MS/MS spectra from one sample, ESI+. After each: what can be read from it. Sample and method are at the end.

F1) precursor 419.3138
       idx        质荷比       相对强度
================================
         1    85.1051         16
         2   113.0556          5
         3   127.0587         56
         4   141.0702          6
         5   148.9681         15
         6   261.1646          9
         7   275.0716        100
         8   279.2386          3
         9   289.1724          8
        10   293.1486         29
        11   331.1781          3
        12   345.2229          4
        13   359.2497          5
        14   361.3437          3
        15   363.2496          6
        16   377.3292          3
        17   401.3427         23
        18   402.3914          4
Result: The ion is C26H43O4+. A better scan would help confirm this. Much of the strong signal is not assigned to this ion. It comes off at 4883 s.

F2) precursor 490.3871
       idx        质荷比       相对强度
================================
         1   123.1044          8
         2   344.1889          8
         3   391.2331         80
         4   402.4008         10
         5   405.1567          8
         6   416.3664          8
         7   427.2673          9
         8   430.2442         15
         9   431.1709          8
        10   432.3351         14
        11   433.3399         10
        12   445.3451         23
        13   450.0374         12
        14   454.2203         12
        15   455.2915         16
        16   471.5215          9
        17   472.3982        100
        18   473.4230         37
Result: Tentative composition C30H52NO4+. Much of the strong signal is not assigned to this ion. It comes off at 4906 s.

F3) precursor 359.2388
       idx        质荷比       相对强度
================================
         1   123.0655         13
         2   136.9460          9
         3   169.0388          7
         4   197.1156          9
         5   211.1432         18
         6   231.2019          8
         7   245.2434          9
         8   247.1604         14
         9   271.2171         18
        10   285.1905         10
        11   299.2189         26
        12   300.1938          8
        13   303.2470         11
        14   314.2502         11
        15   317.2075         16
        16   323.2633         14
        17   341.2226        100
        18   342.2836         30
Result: Losses from the precursor: HCl to 323.2633, C2H4O2 to 299.2189. Formula: undetermined. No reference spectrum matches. It comes off at 4930 s.

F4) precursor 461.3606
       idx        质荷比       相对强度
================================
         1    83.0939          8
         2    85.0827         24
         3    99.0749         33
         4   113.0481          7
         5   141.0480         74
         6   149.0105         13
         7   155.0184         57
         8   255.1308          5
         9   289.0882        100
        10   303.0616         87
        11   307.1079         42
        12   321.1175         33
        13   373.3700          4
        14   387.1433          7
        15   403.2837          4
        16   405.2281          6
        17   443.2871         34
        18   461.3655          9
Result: The ion is C29H49O4+. A better scan would help confirm this. Much of the strong signal is not assigned to this ion. It comes off at 4876 s.

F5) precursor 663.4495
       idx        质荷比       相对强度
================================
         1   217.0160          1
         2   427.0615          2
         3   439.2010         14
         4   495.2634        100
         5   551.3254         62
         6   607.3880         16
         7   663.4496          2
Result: [M+H]+ of C42H63O4P, probably Tris(2,4-di-tert-butylphenyl)phosphate, CC(C)(C)c1ccc(OP(=O)(Oc2ccc(C(C)(C)C)cc2C(C)(C)C)Oc2ccc(C(C)(C)C)cc2C(C)(C)C)c(C(C)(C)C)c1. (p = 0.80). It comes off at 4858 s.
Chance of each structure for C42H63O4P [M+H]+: Tris(2,4-di-tert-butylphenyl)phosphate, CC(C)(C)c1ccc(OP(=O)(Oc2ccc(C(C)(C)C)cc2C(C)(C)C)Oc2ccc(C(C)(C)C)cc2C(C)(C)C)c(C(C)(C)C)c1 80% | tris(3,5-ditert-butylphenyl) phosphate, CC(C)(C)c1cc(OP(=O)(Oc2cc(C(C)(C)C)cc(C(C)(C)C)c2)Oc2cc(C(C)(C)C)cc(C(C)(C)C)c2)cc(C(C)(C)C)c1 4% | other 16%
Peaks: 663.4496: precursor | 607.3880: C38H56O4P+ (loss of C4H8) | 551.3254: C34H48O4P+ | 495.2634: C30H40O4P+ | 439.2010: C26H32O4P+

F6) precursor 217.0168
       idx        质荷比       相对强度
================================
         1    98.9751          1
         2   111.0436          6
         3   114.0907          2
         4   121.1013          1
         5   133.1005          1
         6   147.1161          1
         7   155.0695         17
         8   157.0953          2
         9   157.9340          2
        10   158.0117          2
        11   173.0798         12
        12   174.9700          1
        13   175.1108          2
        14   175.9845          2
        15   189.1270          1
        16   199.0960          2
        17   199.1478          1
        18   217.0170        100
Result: By mass alone: 111.0436 C6H7O2+. Formula: undetermined. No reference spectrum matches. It comes off at 4912 s.

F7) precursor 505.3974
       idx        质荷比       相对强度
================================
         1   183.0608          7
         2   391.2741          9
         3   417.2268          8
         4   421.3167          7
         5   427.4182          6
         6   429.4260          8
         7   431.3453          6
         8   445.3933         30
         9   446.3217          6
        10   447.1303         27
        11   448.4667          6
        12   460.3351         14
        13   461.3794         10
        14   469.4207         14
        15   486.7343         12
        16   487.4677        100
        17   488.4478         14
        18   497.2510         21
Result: Tentative composition C30H53N2O4+. A better scan would help confirm this. Much of the strong signal is not assigned to this ion. It comes off at 4919 s.

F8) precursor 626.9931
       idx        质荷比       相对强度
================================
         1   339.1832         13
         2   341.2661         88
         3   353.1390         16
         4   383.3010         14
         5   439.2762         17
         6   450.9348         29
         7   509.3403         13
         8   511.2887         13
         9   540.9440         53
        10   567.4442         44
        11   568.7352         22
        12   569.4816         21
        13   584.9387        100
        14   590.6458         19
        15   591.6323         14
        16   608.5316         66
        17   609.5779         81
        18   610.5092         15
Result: Reads as inorganic or metal-containing ion. A better scan would help confirm this. (p = 0.78). It comes off at 4864 s.

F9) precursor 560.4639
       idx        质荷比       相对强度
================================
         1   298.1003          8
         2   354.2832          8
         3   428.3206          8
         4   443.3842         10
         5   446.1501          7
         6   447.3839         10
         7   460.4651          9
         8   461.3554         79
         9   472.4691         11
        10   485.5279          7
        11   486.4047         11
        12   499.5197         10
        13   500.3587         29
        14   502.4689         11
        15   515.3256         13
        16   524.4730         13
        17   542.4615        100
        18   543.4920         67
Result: Tentative composition C35H62NO4+. A better scan would help confirm this. It comes off at 4892 s.

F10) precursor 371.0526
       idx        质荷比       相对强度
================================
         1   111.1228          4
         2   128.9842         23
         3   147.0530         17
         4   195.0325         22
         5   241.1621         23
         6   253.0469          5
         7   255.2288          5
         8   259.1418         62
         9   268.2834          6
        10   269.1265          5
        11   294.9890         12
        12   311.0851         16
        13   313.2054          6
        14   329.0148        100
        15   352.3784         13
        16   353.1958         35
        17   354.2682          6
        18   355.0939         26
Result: Reads as metal adduct ion. A better scan would help confirm this. (p = 0.76). It comes off at 4901 s.

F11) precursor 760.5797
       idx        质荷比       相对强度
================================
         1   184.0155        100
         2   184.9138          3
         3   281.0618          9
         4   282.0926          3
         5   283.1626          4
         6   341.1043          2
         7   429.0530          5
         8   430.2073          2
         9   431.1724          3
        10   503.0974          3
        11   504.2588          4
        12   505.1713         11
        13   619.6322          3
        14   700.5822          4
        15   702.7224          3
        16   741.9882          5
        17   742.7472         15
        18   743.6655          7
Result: Tentatively the lipid PC 34:1 (C42H82NO8P, [M+H]+). (p = 0.61). It comes off at 4863 s.
Peaks: 184.0155: C7H7NO3P+

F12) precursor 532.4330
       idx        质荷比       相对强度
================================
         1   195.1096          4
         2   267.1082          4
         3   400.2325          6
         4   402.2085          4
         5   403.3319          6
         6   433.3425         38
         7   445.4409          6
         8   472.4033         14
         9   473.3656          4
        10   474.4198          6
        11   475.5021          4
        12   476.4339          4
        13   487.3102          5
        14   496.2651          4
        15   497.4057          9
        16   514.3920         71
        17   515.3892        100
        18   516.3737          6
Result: Tentative composition C33H58NO4+. A better scan would help confirm this. Much of the strong signal is not assigned to this ion. It comes off at 4897 s.

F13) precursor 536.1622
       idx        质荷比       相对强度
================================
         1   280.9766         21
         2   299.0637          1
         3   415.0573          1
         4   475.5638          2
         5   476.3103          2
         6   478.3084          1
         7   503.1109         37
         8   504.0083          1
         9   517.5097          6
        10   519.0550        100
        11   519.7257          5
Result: Reads as siloxane background ion. A better scan would help confirm this. (p = 0.93). It comes off at 4867 s.

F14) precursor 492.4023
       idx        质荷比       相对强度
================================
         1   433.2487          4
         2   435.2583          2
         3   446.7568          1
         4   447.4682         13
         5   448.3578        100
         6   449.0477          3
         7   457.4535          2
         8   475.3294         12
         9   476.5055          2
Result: Tentative composition C30H54NO4+. A better scan would help confirm this. It comes off at 4891 s.

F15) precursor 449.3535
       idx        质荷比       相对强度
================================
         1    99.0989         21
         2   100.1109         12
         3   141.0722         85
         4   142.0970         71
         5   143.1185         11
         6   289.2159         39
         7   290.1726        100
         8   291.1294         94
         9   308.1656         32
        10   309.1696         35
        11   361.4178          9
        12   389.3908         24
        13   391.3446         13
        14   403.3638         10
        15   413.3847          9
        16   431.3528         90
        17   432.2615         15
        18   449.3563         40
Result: By mass alone: 142.0970 C6H12N3O+, 100.1109 C6H14N+. Formula: undetermined. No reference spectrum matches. It comes off at 4884 s.

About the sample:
Organism or sample type: Mus musculus
Mass spectrometer: LTQ Orbitrap Velos Pro
Method: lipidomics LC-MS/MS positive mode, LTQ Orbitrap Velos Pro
Material: lung
Time: 7 days
Data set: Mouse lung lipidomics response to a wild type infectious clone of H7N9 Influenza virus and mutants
